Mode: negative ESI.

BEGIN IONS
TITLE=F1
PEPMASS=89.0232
59.013 15 C2H3O2- loss of CH2O
60.992 4 CHO3- loss of C2H4
71.012 4 C3H3O2- loss of H2O
89.023 100 C3H5O3- precursor
END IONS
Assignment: Ion C3H5O3-, likely [M-H]- of C3H6O3; structure open. RT = 495 s CE 30.
Possible structures for C3H6O3 [M-H]- (probability): oxetane-2,2-diol, OC1(O)CCO1 (0.09); cyclopropane-1,1,2-triol, OC1CC1(O)O (0.09); 3-(hydroxymethyl)oxiran-2-ol, OCC1OC1O (0.05); none of these (0.77)

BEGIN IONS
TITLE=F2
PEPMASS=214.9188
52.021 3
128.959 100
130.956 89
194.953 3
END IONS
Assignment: Likely inorganic or metal-containing ion. RT = 412 s CE 30.

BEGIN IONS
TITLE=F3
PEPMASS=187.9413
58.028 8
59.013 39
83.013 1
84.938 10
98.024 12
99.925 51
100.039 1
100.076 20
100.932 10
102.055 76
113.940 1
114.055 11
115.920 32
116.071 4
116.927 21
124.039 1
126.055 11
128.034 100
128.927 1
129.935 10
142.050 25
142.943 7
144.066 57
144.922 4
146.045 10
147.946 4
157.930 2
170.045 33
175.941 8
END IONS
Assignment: Likely inorganic or metal-containing ion. This scan alone may not settle the call. The spectrum may be mixed. RT = 495 s CE 30.

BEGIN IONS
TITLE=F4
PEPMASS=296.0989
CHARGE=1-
59.013 3
61.026 2
74.024 35 C2H4NO2-
75.007 18 C2H3O3-
89.023 3
116.034 100 C4H6NO3- loss of C6H12O6
END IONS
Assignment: Ion formula probably C10H18NO9-. RT = 435 s CE 30.
Possible structures for C9H17NO7 [M+HCOO]- (probability): CC(=O)NCC(=O)OCC(O)C(O)C(O)CO (in silico) (0.16); none of these (0.84)

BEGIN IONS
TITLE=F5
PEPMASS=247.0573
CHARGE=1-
70.029 1
71.013 8 C3H3O2- loss of C5H8N2O5
87.056 2
88.039 14 C3H6NO2- loss of C5H5NO5
96.008 9 C4H2NO2- loss of C4H9NO5
113.035 100 C4H5N2O2- loss of C4H6O5
114.018 2
115.003 40 C4H3O4- loss of C4H8N2O3
127.002 1
131.045 10 C4H7N2O3- loss of C4H4O4
132.029 74 C4H6NO4- loss of C4H5NO3
139.003 1
141.019 1
141.066 2
142.051 1
157.013 1
168.030 13 C7H6NO4- loss of CH5NO3
169.013 4 C7H5O5- loss of CH6N2O2
185.056 13 C7H9N2O4- loss of CH2O3
229.047 47
230.030 2
247.055 3 C8H11N2O7- precursor
END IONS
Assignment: [M-H]- of C8H12N2O7; probably Aspartyl-Aspartate, NC(CC(=O)O)C(=O)NC(CC(=O)O)C(=O)O or a near isomer. Class: Carboxylic acids and derivatives. RT = 571 s CE 30.
Possible structures for C8H12N2O7 [M-H]- (probability): Aspartyl-Aspartate, NC(CC(=O)O)C(=O)NC(CC(=O)O)C(=O)O (0.84); 2-((S)-3-Amino-3-carboxypropanamido)succinic acid, NC(CC(=O)NC(CC(=O)O)C(=O)O)C(=O)O (0.05); none of these (0.11)

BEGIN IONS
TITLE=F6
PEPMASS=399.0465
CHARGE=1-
78.958 42 O3P-
96.969 1
152.995 8 C3H6O5P-
171.006 100 C3H8O6P-
175.025 2
213.154 7
213.179 3
227.033 2
245.043 4
306.999 2
399.046 28 C9H21O13P2- precursor
END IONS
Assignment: Tentatively bis(glycerophospho)glycerol, O=P(O)(OCC(O)CO)OCC(O)COP(=O)(O)OCC(O)CO (C9H22O13P2, [M-H]-). RT = 584 s CE 30.
Possible structures for C9H22O13P2 [M-H]- (probability): bis(glycerophospho)glycerol, O=P(O)(OCC(O)CO)OCC(O)COP(=O)(O)OCC(O)CO (0.63); O=P(O)(OCC(O)CO)OP(=O)(OCC(O)CO)OCC(O)CO (0.03); none of these (0.34)

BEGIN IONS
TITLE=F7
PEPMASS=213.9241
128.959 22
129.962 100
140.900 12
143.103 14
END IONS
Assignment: Likely inorganic or metal-containing ion. RT = 411 s CE 30.

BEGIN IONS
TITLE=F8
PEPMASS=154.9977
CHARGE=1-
55.018 64 C3H3O- loss of C3O4
71.013 21 C3H3O2- loss of C3O3
76.894 1
82.937 1
83.013 57 C4H3O2- loss of C2O3
111.008 1
111.043 1
112.987 1
127.003 9 C5H3O4- loss of CO
154.998 100 C6H3O5- precursor
END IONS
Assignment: Ion C6H3O5-, likely [M-H]- of C6H4O5; structure open. This scan alone may not settle the call. RT = 445 s CE 30.

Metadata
Organism: Arabidopsis thaliana
MS platform: Thermo Q Exactive HF hybrid Orbitrap
Sample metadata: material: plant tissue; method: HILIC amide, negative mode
Title: Arabidopsis Nit1 knockout metabolomics
